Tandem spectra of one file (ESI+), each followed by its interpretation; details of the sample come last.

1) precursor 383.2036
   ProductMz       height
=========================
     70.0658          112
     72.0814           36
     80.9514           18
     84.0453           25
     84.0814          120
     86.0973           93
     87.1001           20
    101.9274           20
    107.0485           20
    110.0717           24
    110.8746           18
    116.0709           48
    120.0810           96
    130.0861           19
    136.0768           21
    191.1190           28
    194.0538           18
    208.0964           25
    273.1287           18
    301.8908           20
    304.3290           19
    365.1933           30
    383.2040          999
Neutral losses: H2O to 365.1933. Ranked ion formulas (unconfirmed): C16H27N6O5+ 0.68. If right, neutral C16H26N6O5, [M+H]+. If C16H27N6O5+: main product ions: 365.1933 C16H25N6O4+, 208.0964 C11H14NO3+, 191.1190 C11H15N2O+, 136.0768 C8H10NO+, 130.0861 C6H12NO2+, 120.0810 C8H10N+, 116.0709 C5H10NO2+, 110.0717 C5H8N3+, 107.0485 C7H7O+, 86.0973 C5H12N+, 84.0814 C5H10N+, 84.0453 C4H6NO+, 72.0814 C4H10N+, 70.0658 C4H8N+. Retention time: 191 s.

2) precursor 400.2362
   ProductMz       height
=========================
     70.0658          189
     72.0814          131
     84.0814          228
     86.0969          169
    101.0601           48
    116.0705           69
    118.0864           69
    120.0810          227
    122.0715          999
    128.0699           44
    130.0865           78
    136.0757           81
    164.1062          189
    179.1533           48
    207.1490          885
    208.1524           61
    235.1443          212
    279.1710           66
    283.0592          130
Small ions: 136.0757 C8H10NO+, 130.0865 C6H12NO2+, 122.0715 C6H8N3+, 120.0810 C8H10N+, 118.0864 C5H12NO2+, 116.0705 C5H10NO2+, 86.0969 C5H12N+, 84.0814 C5H10N+, 72.0814 C4H10N+, 70.0658 C4H8N+. Retention time: 192 s.

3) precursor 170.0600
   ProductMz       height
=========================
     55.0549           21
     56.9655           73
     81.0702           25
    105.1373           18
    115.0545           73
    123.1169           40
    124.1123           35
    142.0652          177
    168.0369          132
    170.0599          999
Best ion formula, uncertain: C11H8NO+. Retention time: 192 s.

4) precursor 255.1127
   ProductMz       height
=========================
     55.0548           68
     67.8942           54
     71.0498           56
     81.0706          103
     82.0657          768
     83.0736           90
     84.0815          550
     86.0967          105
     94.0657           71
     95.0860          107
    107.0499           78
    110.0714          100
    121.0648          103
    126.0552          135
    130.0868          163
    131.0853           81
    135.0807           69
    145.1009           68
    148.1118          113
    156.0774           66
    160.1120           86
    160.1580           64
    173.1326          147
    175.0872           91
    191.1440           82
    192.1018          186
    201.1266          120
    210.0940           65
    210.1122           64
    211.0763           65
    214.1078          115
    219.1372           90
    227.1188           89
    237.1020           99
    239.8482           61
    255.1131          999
Best ion formula, uncertain: C15H15N2O2+. A better scan would help confirm this. Estimated probability 0.73. Retention time: 192 s.
Peaks: 255.1131 precursor | 237.1020 C15H13N2O+ | 227.1188 C14H15N2O+ | 211.0763 C14H11O2+ | 175.0872 C10H11N2O+ | 145.1009 C11H13+ | 135.0807 C9H11O+ | 131.0853 C10H11+ | 126.0552 C6H8NO2+ | 121.0648 C8H9O+ | 107.0499 C7H7O+ | 95.0860 C7H11+ | 94.0657 C6H8N+ | 84.0815 C5H10N+ | 82.0657 C5H8N+ | 81.0706 C6H9+ | 71.0498 C4H7O+ | 55.0548 C4H7+

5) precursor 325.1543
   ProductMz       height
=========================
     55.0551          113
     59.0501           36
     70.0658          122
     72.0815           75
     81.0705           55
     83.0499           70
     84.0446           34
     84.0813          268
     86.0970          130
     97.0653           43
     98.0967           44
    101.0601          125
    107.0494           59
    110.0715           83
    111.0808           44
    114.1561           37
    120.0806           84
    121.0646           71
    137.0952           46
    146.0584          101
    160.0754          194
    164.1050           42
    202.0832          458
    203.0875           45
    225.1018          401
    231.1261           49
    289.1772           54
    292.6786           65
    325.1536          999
Composition C19H21N2O3+; not identified further. A better scan would help confirm this. Estimated probability 0.94. Retention time: 192 s.
Peaks: 325.1536 precursor | 231.1261 C14H17NO2+• | 225.1018 C14H13N2O+ | 160.0754 C10H10NO+ | 121.0646 C8H9O+ | 120.0806 C8H10N+ | 111.0808 C7H11O+ | 107.0494 C7H7O+ | 101.0601 C5H9O2+ | 98.0967 C6H12N+ | 97.0653 C6H9O+ | 86.0970 C5H12N+ | 84.0813 C5H10N+ | 84.0446 C4H6NO+ | 83.0499 C5H7O+ | 81.0705 C6H9+ | 72.0815 C4H10N+ | 70.0658 C4H8N+ | 59.0501 C3H7O+ | 55.0551 C4H7+

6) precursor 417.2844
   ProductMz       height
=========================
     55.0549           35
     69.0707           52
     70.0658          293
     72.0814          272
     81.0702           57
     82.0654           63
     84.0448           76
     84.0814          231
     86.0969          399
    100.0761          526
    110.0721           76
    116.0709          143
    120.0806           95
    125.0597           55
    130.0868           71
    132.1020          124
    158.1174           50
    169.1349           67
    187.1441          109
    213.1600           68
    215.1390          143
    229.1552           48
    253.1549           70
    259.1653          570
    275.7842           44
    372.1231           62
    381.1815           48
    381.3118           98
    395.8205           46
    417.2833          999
Small ions: 132.1020 C6H14NO2+, 130.0868 C6H12NO2+, 125.0597 C7H9O2+, 120.0806 C8H10N+, 116.0709 C5H10NO2+, 100.0761 C5H10NO+, 86.0969 C5H12N+, 84.0814 C5H10N+, 84.0448 C4H6NO+, 82.0654 C5H8N+, 81.0702 C6H9+, 72.0814 C4H10N+, 70.0658 C4H8N+, 55.0549 C4H7+. Retention time: 193 s.

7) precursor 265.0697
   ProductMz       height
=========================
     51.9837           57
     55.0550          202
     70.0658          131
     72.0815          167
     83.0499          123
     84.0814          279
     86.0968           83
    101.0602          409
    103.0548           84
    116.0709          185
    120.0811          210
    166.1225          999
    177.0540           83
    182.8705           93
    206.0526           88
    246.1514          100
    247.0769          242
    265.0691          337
Composition C12H10N4NaO2+; not identified further. This ion alone may not settle the call. Retention time: 193 s.

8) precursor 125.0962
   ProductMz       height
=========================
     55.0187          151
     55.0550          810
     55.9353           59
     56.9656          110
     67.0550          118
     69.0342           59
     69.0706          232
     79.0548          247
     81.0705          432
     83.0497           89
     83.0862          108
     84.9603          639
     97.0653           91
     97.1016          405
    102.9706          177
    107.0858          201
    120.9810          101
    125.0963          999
Likely formula C8H12O ([M+H]+, ion C8H13O+). Estimated probability 0.79. Retention time: 193 s.
Peaks: 125.0963 precursor | 107.0858 C8H11+ | 97.1016 C7H13+ | 97.0653 C6H9O+ | 83.0862 C6H11+ | 83.0497 C5H7O+ | 81.0705 C6H9+ | 79.0548 C6H7+ | 69.0706 C5H9+ | 69.0342 C4H5O+ | 67.0550 C5H7+ | 55.0550 C4H7+ | 55.0187 C3H3O+

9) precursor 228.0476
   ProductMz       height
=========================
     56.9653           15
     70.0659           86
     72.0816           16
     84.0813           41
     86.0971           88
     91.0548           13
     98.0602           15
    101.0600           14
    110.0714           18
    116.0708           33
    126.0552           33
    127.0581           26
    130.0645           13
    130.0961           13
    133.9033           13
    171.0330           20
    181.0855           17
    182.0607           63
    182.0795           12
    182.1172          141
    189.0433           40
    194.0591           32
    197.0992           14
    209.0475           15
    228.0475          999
Small ions: 126.0552 C6H8NO2+, 116.0708 C5H10NO2+, 101.0600 C5H9O2+, 98.0602 C5H8NO+, 72.0816 C4H10N+, 70.0659 C4H8N+. Retention time: 194 s.

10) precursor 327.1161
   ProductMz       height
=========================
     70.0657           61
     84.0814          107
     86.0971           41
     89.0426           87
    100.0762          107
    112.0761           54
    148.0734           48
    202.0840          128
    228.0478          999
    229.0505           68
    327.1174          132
Small ions: 112.0761 C6H10NO+, 100.0762 C5H10NO+, 84.0814 C5H10N+, 70.0657 C4H8N+. Ranked ion formulas (unconfirmed): C18H19N2O2S+ 0.43; C12H20N2NaO7+ 0.29. Retention time: 195 s.

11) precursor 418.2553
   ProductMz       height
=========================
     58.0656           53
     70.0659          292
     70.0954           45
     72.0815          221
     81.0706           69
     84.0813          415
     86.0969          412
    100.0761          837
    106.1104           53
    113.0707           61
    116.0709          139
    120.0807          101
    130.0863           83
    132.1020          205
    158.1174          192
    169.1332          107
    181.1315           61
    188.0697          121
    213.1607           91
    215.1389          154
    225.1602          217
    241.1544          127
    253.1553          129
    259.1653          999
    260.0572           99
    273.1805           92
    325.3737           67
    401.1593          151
Best ion formula, uncertain: C22H37NNaO5+. This ion alone may not settle the call. Estimated probability 0.63. Retention time: 195 s.
Peaks: 158.1174 C8H16NO2+ | 132.1020 C6H14NO2+ | 130.0863 C6H12NO2+ | 120.0807 C8H10N+ | 116.0709 C5H10NO2+ | 100.0761 C5H10NO+ | 86.0969 C5H12N+ | 84.0813 C5H10N+ | 81.0706 C6H9+ | 72.0815 C4H10N+ | 70.0659 C4H8N+ | 58.0656 C3H8N+

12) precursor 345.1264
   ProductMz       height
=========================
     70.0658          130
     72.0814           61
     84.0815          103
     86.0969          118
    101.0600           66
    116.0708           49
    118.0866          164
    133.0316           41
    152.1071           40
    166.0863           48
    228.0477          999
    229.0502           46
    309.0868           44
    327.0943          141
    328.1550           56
Ranked ion formulas (unconfirmed): C18H21N2O3S+ 0.76; C12H22N2NaO8+ 0.12. If right, neutral C18H20N2O3S, [M+H]+. If C18H21N2O3S+: assigned ions: 228.0477 C13H10NOS+, 166.0863 C9H12NO2+, 152.1071 C9H14NO+, 133.0316 C5H9O2S+, 118.0866 C5H12NO2+, 116.0708 C5H10NO2+, 101.0600 C5H9O2+, 86.0969 C5H12N+, 84.0815 C5H10N+, 72.0814 C4H10N+, 70.0658 C4H8N+. Retention time: 195 s.

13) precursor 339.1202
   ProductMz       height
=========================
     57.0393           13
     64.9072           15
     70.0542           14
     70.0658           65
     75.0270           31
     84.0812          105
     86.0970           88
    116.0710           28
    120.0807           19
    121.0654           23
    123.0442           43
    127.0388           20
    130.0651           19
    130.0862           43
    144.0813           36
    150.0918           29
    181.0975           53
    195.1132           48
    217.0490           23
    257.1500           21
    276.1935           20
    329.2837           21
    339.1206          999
Small ions: 150.0918 C9H12NO+, 144.0813 C10H10N+, 130.0862 C6H12NO2+, 130.0651 C9H8N+, 123.0442 C7H7O2+, 121.0654 C8H9O+, 120.0807 C8H10N+, 116.0710 C5H10NO2+, 86.0970 C5H12N+, 84.0812 C5H10N+, 70.0658 C4H8N+. Retention time: 195 s.

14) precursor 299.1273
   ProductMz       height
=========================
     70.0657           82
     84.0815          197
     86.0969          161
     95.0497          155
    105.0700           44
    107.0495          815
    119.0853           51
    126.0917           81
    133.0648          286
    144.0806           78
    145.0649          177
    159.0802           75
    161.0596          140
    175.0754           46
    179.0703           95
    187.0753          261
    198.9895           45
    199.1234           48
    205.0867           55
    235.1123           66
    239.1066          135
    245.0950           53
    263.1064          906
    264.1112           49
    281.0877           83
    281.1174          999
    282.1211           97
Neutral losses: H2O to 281.1174, 2 H2O to 263.1064, C2H4O2 to 239.1066. Small ions: 144.0806 C10H10N+, 126.0917 C7H12NO+, 119.0853 C9H11+, 107.0495 C7H7O+, 95.0497 C6H7O+, 86.0969 C5H12N+, 84.0815 C5H10N+, 70.0657 C4H8N+. Retention time: 196 s.

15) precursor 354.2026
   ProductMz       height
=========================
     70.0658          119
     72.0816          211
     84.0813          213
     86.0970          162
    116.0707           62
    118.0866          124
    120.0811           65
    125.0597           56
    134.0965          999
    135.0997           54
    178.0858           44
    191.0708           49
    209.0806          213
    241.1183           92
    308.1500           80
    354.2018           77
Best ion formula, uncertain: C17H28N3O5+. This ion alone may not settle the call. Estimated probability 0.56. Retention time: 196 s.
Peaks: 354.2018 precursor | 308.1500 C16H22NO5+ | 241.1183 C11H17N2O4+ | 209.0806 C11H13O4+ | 191.0708 C11H11O3+ | 178.0858 C10H12NO2+ | 134.0965 C9H12N+ | 125.0597 C7H9O2+ | 120.0811 C8H10N+ | 118.0866 C5H12NO2+ | 116.0707 C5H10NO2+ | 86.0970 C5H12N+ | 84.0813 C5H10N+ | 72.0816 C4H10N+ | 70.0658 C4H8N+

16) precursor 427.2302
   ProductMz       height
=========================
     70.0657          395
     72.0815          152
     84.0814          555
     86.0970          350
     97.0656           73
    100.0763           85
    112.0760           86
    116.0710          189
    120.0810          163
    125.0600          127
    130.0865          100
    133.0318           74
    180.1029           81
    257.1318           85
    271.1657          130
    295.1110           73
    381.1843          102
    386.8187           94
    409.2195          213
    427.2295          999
Small ions: 130.0865 C6H12NO2+, 125.0600 C7H9O2+, 120.0810 C8H10N+, 116.0710 C5H10NO2+, 112.0760 C6H10NO+, 100.0763 C5H10NO+, 97.0656 C6H9O+, 86.0970 C5H12N+, 84.0814 C5H10N+, 72.0815 C4H10N+, 70.0657 C4H8N+. Retention time: 198 s.

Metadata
Organism or sample type: Rattus norvegicus
Mass spectrometer: Q Exactive
Time: time point 1
Material: feces
Latitude and longitude as deposited: 42.06 N, 87.67 W
Extract: methanol-water methanol-water (1:1)
Treatment: prebiotic diet (GOS and polydextrose)
Method: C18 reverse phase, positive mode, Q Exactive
Strain: Sprague Dawley
Dataset: ONR Primary - Stool and Plasma
